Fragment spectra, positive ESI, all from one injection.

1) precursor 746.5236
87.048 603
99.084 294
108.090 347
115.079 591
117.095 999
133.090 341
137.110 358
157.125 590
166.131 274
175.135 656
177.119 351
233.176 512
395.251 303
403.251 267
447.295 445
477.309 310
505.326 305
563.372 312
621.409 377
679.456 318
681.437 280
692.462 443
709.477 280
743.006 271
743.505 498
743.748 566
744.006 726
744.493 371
Unassigned. It comes off at 10.1 min.

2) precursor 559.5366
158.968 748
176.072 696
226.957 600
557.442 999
Likely inorganic or metal-containing ion. A better scan would help confirm this. It comes off at 11.6 min.

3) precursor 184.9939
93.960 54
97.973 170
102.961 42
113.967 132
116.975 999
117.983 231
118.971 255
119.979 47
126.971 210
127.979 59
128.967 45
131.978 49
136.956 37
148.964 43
Likely inorganic or metal-containing ion. It comes off at 12.4 min.

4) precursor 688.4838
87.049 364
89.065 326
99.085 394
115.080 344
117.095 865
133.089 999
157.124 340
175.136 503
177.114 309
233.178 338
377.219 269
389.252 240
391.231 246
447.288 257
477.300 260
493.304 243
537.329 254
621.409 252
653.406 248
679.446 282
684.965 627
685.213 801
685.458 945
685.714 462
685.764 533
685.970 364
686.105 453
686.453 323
Tentative composition C33H70NO13+. This spectrum alone may not be enough to confirm it. It comes off at 9.5 min.

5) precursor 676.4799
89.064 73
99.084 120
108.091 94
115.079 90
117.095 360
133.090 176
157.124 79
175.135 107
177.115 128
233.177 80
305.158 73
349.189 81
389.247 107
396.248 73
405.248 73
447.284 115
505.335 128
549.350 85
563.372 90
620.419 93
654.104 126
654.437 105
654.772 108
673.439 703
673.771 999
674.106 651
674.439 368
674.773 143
No annotation. It comes off at 9.3 min.

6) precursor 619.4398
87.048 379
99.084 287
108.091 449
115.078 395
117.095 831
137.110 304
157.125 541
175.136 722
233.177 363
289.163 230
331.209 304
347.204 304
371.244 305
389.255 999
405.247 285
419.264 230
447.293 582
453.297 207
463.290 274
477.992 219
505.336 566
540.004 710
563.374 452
Neutral losses: C4H8 to 563.374. It comes off at 9.9 min.

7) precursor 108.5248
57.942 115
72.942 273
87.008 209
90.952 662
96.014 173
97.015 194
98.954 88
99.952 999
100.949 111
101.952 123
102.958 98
Likely inorganic or metal-containing ion. It comes off at 12.4 min.

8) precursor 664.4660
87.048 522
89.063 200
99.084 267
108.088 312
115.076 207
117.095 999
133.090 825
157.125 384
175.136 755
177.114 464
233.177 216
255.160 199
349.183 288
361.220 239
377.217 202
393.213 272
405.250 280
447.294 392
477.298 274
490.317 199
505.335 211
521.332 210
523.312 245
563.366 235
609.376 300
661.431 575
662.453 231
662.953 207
Tentative composition C34H66NO11+. It comes off at 9.1 min.
Peak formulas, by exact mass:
  115.076 C6H11O2+
  175.136 C9H19O3+
  177.114 C8H17O4+
  233.177 C12H25O4+
  255.160 C14H23O4+
  349.183 C23H25O3+
  361.220 C25H29O2+
  377.217 C18H33O8+
  393.213 C18H33O9+
  405.250 C20H37O8+
  447.294 C23H43O8+
  521.332 C26H49O10+
  523.312 C25H47O11+

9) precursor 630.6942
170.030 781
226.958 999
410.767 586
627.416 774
Likely inorganic or metal-containing ion. A better scan would help confirm this. It comes off at 11.5 min.

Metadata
Species: Mus musculus
MS platform: impact
Material: feces
Infection phase: post
Time: day 64 post-infection
Latitude and longitude as deposited: 32.84 N, 117.26 W
Method: LC-MS C18 positive ESI, maXis Impact
Treatment: Trypanosoma cruzi infection (CL+Luc)
Extract: 50% methanol
Health: Chagas disease (infected)
Repository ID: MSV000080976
